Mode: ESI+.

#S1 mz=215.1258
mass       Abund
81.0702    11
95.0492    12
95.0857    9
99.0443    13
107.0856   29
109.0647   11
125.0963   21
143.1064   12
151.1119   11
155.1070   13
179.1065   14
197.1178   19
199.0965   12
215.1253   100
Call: Unknown. It comes off at 1.7 min.

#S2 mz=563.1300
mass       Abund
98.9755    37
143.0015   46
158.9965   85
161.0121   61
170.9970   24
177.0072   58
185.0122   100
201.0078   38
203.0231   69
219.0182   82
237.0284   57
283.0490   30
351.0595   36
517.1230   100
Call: Neutral losses: CH2O2 to 517.1230. It comes off at 1.7 min.

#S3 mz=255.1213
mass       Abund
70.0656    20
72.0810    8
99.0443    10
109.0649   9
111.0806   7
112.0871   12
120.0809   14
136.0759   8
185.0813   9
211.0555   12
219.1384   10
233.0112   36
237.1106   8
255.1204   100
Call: Neutral losses: H2O to 237.1106. Fragments with one fitting formula: 120.0809 C8H10N+, 72.0810 C4H10N+, 70.0656 C4H8N+. Often a marker: 120.0809 (phenylalanine immonium), 70.0656 (proline immonium); isomers are possible. It comes off at 1.7 min.

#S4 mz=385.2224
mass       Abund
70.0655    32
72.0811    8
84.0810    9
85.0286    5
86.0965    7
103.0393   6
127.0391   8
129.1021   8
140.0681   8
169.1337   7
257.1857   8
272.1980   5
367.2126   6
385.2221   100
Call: Neutral losses: H2O to 367.2126. Fragments with one fitting formula: 103.0393 C4H7O3+, 86.0965 C5H12N+, 84.0810 C5H10N+, 72.0811 C4H10N+, 70.0655 C4H8N+. Often a marker: 86.0965 (leucine or isoleucine immonium), 84.0810 (lysine or pipecolate immonium), 70.0655 (proline immonium); isomers are possible. Tentative formulas, best first: C21H29N4O3+, score 0.12. It comes off at 1.7 min.

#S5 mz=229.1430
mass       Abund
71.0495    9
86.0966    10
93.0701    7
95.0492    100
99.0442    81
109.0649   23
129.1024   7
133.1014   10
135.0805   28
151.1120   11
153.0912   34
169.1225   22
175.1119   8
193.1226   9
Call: Neutral losses: C2H4O2 to 169.1225. Fragments with one fitting formula: 93.0701 C7H9+, 86.0966 C5H12N+, 71.0495 C4H7O+. It comes off at 1.7 min.

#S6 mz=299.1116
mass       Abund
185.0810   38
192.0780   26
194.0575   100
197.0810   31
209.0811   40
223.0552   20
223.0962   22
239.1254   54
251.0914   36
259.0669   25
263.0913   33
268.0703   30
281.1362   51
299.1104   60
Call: Neutral losses: CH5N to 268.0703, 2 H2O to 263.0913. It comes off at 1.8 min.

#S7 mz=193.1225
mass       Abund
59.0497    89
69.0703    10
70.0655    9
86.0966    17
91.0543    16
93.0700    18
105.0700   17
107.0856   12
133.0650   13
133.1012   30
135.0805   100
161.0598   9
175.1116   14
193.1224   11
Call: Neutral losses: H2O to 175.1116. Fragments with one fitting formula: 105.0700 C8H9+, 93.0700 C7H9+, 91.0543 C7H7+, 86.0966 C5H12N+, 59.0497 C3H7O+. Often a marker: 91.0543 (benzyl or tropylium), 86.0966 (leucine or isoleucine immonium); isomers are possible. It comes off at 1.8 min.

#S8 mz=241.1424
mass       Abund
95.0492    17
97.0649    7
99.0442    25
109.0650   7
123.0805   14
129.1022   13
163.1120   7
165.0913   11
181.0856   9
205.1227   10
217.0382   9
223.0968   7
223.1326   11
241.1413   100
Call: Neutral losses: H2O to 223.1326, 2 H2O to 205.1227. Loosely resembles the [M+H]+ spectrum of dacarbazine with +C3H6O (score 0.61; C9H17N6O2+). It comes off at 1.8 min.

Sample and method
Organism: Homo sapiens
Instrument: Q Exactive
Study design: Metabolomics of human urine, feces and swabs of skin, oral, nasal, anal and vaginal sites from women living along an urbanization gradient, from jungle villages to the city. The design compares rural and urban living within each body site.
Run details: material: vagina; method: C18 positive ESI, Q Exactive; clinical group: healthy; extract: ethanol-water (9:1)
Dataset: Amerindians UrbanizationGradient
